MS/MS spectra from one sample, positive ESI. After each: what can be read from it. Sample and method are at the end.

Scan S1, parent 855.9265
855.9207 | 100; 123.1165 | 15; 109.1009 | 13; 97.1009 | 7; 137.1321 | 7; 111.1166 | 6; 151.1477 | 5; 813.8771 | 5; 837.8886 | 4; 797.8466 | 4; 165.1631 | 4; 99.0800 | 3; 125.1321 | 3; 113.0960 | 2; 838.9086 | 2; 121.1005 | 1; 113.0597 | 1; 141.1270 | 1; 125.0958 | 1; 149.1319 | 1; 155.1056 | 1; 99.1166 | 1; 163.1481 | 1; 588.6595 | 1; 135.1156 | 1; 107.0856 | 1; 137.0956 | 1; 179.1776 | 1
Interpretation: Fragments with one fitting formula: 165.1631 C12H21+, 163.1481 C12H19+, 151.1477 C11H19+, 149.1319 C11H17+, 137.1321 C10H17+, 125.1321 C9H17+, 123.1165 C9H15+, 121.1005 C9H13+, 111.1166 C8H15+, 109.1009 C8H13+, 107.0856 C8H11+, 99.1166 C7H15+, 97.1009 C7H13+. Retention time: 73.8 min.

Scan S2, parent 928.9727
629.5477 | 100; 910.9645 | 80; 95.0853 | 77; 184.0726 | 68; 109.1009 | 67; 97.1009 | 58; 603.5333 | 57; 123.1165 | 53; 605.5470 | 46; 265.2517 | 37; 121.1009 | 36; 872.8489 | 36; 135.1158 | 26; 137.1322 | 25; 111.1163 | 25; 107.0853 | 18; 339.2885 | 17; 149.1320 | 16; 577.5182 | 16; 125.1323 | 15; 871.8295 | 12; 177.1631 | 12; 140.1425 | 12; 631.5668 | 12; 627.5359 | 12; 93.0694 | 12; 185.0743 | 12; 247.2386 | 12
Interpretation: Precursor loses H2O to 910.9645. Fragments with one fitting formula: 149.1320 C11H17+, 140.1425 C9H18N+, 137.1322 C10H17+, 135.1158 C10H15+, 125.1323 C9H17+, 123.1165 C9H15+, 121.1009 C9H13+, 111.1163 C8H15+, 109.1009 C8H13+, 107.0853 C8H11+, 97.1009 C7H13+, 95.0853 C7H11+, 93.0694 C7H9+. Retention time: 73.6 min.

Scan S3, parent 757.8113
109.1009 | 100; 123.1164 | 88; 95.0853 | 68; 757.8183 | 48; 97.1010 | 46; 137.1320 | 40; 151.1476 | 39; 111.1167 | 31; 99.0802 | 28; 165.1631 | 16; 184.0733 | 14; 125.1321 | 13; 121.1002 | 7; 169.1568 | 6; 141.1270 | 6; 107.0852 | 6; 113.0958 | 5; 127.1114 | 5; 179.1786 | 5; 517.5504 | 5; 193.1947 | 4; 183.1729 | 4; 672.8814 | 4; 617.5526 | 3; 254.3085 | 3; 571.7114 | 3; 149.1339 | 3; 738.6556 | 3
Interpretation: Fragments with one fitting formula: 165.1631 C12H21+, 151.1476 C11H19+, 137.1320 C10H17+, 125.1321 C9H17+, 123.1164 C9H15+, 121.1002 C9H13+, 111.1167 C8H15+, 109.1009 C8H13+, 107.0852 C8H11+, 97.1010 C7H13+, 95.0853 C7H11+. Tentative formulas, best first: C53H105O+, score 0.47. Retention time: 73.2 min.

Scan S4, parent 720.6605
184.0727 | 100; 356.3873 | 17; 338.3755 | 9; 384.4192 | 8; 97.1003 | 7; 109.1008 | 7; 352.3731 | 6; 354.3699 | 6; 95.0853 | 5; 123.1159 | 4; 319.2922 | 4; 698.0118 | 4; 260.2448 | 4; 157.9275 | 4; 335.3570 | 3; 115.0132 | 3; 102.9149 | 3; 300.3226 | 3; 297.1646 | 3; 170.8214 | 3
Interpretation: Fragments with one fitting formula: 109.1008 C8H13+, 97.1003 C7H13+, 95.0853 C7H11+. Retention time: 73.6 min.

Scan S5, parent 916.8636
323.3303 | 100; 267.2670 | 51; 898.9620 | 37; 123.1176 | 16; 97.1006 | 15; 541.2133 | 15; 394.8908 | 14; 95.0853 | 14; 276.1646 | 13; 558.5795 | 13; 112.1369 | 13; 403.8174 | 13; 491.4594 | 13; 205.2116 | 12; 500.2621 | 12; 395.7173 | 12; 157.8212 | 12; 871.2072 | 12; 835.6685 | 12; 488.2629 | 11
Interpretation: Fragments with one fitting formula: 123.1176 C9H15+, 97.1006 C7H13+, 95.0853 C7H11+. Retention time: 73.3 min.

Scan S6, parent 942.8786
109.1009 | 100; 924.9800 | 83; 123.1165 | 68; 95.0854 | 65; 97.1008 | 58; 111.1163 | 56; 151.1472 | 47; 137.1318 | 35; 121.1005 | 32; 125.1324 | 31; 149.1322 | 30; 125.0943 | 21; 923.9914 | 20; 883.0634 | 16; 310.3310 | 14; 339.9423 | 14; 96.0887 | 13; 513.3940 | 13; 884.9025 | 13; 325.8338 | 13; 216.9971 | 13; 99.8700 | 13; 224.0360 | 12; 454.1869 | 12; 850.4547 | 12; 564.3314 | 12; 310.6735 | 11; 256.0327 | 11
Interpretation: Ion formula probably C61H116NO5+. A better scan would help confirm this. Retention time: 73.7 min.
Peaks: 95.0854 C7H11+ | 97.1008 C7H13+ | 109.1009 C8H13+ | 111.1163 C8H15+ | 121.1005 C9H13+ | 123.1165 C9H15+ | 125.1324 C9H17+ | 137.1318 C10H17+ | 149.1322 C11H17+ | 151.1472 C11H19+ | 513.3940 C33H53O4+

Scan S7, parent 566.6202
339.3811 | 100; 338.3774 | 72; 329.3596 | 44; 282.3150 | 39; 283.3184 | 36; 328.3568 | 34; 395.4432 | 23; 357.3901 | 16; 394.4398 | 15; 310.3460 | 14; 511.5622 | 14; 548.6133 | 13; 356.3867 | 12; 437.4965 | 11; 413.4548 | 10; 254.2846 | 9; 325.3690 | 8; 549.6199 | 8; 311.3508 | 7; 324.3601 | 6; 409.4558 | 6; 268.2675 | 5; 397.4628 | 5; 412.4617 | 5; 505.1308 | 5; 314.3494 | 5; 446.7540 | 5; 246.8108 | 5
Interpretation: Ion formula probably C38H80NO+. Retention time: 73.4 min.

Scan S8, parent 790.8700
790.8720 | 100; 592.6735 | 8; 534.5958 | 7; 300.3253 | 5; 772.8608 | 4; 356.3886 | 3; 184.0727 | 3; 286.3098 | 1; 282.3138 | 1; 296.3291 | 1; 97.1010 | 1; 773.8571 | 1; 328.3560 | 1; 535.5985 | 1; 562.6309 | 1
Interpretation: Precursor loses H2O to 772.8608. Fragments with one fitting formula: 97.1010 C7H13+. Retention time: 73.8 min.

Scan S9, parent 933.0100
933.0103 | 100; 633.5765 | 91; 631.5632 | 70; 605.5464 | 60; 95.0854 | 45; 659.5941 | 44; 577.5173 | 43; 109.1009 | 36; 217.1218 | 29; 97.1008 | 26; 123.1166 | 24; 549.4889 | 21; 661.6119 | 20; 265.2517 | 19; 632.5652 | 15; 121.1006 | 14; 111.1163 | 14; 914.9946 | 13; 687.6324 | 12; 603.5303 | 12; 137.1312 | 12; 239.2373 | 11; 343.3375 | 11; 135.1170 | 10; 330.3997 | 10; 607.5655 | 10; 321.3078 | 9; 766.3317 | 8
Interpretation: Fragments with one fitting formula: 135.1170 C10H15+, 123.1166 C9H15+, 121.1006 C9H13+, 111.1163 C8H15+, 109.1009 C8H13+, 97.1008 C7H13+, 95.0854 C7H11+. Retention time: 73.7 min.

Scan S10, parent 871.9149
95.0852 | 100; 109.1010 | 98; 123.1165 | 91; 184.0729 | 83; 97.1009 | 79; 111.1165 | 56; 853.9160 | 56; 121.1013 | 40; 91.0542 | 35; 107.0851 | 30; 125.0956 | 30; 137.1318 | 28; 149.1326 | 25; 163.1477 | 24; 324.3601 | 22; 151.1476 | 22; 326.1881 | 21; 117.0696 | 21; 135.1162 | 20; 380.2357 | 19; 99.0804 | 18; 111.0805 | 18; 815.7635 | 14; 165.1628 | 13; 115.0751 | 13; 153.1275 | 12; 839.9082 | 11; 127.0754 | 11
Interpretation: Fragments with one fitting formula: 165.1628 C12H21+, 163.1477 C12H19+, 153.1275 C10H17O+, 151.1476 C11H19+, 149.1326 C11H17+, 137.1318 C10H17+, 135.1162 C10H15+, 127.0754 C7H11O2+, 123.1165 C9H15+, 121.1013 C9H13+, 117.0696 C9H9+, 111.1165 C8H15+, 111.0805 C7H11O+, 109.1010 C8H13+, 107.0851 C8H11+, 97.1009 C7H13+, 95.0852 C7H11+, 91.0542 C7H7+. Retention time: 73.7 min.

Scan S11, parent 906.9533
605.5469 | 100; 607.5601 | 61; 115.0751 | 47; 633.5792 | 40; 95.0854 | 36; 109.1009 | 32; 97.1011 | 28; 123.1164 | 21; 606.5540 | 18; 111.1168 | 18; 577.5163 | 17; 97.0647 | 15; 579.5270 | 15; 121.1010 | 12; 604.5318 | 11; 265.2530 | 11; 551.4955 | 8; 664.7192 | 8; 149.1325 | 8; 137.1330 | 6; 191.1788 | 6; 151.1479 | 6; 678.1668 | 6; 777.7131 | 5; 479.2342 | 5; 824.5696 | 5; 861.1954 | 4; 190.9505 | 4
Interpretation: Fragments with one fitting formula: 151.1479 C11H19+, 149.1325 C11H17+, 137.1330 C10H17+, 123.1164 C9H15+, 121.1010 C9H13+, 111.1168 C8H15+, 109.1009 C8H13+, 97.1011 C7H13+, 95.0854 C7H11+. Retention time: 73.2 min.

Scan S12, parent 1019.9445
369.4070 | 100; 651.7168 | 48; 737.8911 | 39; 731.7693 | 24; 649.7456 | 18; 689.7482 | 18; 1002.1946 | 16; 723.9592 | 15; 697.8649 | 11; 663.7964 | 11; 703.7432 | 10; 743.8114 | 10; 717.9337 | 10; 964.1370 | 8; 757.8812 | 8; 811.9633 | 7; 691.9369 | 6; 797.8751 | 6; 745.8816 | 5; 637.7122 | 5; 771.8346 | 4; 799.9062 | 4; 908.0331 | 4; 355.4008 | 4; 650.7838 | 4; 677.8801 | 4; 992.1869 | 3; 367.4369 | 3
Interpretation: Ion formula probably C72H123O2+. A better scan would help confirm this. Retention time: 73.3 min.

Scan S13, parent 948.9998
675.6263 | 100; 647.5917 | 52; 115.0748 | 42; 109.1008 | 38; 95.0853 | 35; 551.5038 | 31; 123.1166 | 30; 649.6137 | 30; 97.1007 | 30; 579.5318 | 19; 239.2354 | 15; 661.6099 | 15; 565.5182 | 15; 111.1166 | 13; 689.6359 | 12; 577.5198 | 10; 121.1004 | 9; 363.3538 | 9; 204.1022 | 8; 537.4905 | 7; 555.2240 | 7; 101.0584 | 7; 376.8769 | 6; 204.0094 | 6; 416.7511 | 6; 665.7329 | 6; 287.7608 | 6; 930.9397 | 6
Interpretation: Fragments with one fitting formula: 123.1166 C9H15+, 121.1004 C9H13+, 111.1166 C8H15+, 109.1008 C8H13+, 97.1007 C7H13+, 95.0853 C7H11+. Retention time: 73.6 min.

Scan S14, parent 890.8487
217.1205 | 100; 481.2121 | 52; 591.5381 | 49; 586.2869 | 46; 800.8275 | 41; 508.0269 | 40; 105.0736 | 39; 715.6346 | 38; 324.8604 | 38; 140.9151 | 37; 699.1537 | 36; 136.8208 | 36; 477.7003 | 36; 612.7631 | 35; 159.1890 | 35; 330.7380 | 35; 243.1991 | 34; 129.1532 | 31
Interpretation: Ion formula probably C57H112NO5+. Retention time: 73.2 min.

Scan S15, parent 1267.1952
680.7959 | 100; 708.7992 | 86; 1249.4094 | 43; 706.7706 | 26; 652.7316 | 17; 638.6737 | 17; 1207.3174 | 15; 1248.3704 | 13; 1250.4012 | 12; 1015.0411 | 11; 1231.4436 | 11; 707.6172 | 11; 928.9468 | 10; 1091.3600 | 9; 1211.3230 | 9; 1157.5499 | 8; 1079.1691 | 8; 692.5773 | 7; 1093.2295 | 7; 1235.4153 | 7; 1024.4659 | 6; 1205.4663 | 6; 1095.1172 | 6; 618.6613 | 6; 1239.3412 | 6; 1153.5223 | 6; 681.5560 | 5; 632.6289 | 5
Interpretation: Ion formula probably C86H156NO4+. Another ion of the same compound would help confirm this. Much of the strong signal is not assigned to this ion. Retention time: 73.5 min.

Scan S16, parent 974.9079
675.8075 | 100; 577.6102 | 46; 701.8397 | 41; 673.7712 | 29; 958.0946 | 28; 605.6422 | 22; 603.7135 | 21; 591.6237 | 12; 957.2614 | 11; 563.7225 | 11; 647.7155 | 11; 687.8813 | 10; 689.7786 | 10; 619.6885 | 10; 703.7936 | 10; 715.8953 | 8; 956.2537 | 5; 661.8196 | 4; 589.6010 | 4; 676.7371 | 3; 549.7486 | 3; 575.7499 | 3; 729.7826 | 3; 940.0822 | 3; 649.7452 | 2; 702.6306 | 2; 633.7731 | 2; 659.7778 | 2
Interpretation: Ion formula probably C62H120NO6+. Retention time: 73.6 min.

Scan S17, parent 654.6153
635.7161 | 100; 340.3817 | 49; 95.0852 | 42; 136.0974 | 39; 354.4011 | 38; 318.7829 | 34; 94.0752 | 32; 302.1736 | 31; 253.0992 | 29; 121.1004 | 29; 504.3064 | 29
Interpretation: Ion formula probably C44H80NO2+. Retention time: 73.1 min.

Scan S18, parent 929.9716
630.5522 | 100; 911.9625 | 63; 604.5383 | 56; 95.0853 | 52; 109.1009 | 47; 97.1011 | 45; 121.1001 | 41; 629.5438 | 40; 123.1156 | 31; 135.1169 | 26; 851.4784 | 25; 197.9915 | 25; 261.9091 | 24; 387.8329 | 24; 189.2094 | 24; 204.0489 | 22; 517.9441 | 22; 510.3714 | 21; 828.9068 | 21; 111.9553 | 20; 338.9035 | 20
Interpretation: Precursor loses H2O to 911.9625. Fragments with one fitting formula: 135.1169 C10H15+, 109.1009 C8H13+, 97.1011 C7H13+, 95.0853 C7H11+. Retention time: 73.6 min.

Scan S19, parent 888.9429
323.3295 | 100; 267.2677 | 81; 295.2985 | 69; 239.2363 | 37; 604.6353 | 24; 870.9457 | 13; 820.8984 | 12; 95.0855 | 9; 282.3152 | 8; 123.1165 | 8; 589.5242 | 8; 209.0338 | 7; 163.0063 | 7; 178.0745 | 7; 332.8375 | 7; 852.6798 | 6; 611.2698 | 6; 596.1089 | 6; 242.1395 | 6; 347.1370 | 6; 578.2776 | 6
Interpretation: Fragments with one fitting formula: 123.1165 C9H15+, 95.0855 C7H11+. Retention time: 73.4 min.

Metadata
Sample origin: Homo sapiens
Instrument: LTQ Orbitrap Velos
Preparation in this study: MPLEx chloroform/methanol extraction of cell monolayers; lipid (organic) phase analysed by LC-MS/MS on an LTQ Orbitrap Velos, positive mode, HSS T3 column.
Material: primary human airway epithelial cells
Treatment: mock infection
Method: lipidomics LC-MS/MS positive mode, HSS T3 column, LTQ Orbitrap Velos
Time: 48 h
Dataset: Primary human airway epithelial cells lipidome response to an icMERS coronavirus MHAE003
